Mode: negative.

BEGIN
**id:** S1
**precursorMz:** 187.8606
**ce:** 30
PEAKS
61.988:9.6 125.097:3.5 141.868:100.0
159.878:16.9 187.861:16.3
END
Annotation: Reads as inorganic or metal-containing ion. (p = 0.80). RT 103 s.

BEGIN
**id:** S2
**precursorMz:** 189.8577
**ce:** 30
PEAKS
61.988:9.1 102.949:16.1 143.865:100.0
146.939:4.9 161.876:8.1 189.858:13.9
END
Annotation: Reads as inorganic or metal-containing ion. A better scan would help confirm this. (p = 0.78). RT 103 s.

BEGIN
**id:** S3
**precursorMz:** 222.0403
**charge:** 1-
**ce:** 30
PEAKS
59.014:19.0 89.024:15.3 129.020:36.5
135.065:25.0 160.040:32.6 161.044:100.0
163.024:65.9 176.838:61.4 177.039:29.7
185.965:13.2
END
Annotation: Ion formula C10H8NO5-; adduct and structure open. A better scan would help confirm this. Some main peaks are unassigned, so the spectrum may be mixed. RT 103 s.

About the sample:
Source: Mus musculus
Mass spectrometer: Thermo Orbitrap Exploris 120
Treatment: sodium fluoride (gavage)
Dose: 24 mg/kg
Time: 8 weeks
Extract: 80% methanol-water
Strain: C57BL/6J
Material: ileal contents
Data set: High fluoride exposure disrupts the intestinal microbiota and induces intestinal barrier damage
